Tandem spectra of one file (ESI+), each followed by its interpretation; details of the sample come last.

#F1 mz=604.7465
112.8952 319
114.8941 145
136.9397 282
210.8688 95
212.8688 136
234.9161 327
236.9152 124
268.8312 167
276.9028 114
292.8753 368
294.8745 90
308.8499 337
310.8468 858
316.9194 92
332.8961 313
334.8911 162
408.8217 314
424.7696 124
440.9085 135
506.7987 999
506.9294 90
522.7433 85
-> Likely inorganic or metal-containing ion. It comes off at 0.4 min.

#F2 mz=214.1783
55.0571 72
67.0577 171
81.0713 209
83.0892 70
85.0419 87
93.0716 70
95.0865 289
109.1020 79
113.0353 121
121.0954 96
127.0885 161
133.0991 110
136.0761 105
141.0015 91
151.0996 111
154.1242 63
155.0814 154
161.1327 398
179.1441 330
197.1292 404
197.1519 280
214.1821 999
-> Ion formula C12H24NO2+; adduct and structure open. It comes off at 0.5 min.

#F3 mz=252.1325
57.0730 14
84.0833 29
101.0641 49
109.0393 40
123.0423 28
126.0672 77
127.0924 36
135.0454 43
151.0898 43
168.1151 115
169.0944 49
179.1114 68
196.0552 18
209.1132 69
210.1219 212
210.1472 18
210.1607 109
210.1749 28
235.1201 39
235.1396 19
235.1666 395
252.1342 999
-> Mass differences fit C2H2O to 210.1219. Fragments with one fitting formula: 109.0393 C5H5N2O+. It comes off at 0.5 min.

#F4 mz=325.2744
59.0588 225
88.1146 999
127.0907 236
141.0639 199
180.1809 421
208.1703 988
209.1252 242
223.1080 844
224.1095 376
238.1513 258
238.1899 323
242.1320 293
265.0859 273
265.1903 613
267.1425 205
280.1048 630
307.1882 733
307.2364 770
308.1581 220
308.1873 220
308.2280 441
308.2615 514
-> Unknown. It comes off at 0.6 min.

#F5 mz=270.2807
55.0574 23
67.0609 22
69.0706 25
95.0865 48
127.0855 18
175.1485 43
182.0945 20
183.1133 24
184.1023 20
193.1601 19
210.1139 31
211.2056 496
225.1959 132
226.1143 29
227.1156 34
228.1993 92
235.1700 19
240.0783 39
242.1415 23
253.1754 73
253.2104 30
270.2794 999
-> Fragments with one fitting formula: 69.0706 C5H9+. It comes off at 0.7 min.

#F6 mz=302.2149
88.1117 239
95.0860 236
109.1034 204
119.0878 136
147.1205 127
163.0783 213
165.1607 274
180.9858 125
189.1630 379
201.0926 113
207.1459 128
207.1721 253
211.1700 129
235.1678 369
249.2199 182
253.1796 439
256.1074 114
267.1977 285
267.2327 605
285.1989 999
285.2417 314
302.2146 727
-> Fragments with one fitting formula: 95.0860 C7H11+, 88.1117 C5H14N+. It comes off at 0.7 min.

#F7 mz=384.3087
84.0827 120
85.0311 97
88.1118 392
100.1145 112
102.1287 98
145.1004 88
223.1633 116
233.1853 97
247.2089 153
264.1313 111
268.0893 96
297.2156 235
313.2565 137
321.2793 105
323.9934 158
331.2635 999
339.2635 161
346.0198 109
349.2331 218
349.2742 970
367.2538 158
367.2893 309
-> Mass differences fit H2O + NH3 to 349.2742. Fragments with one fitting formula: 102.1287 C6H16N+, 88.1118 C5H14N+. Formula candidates: C22H42NO4+ (score 0.15, explains 36%). It comes off at 0.9 min.

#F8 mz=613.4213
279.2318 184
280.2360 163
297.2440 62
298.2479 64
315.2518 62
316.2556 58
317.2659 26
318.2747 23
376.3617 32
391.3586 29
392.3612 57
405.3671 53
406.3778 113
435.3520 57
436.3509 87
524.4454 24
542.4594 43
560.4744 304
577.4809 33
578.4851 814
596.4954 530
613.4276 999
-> Ion formula C36H62KO5+; adduct and structure open. This ion alone may not settle the call. Much of the strong signal is not assigned to this ion. It comes off at 2.6 min.

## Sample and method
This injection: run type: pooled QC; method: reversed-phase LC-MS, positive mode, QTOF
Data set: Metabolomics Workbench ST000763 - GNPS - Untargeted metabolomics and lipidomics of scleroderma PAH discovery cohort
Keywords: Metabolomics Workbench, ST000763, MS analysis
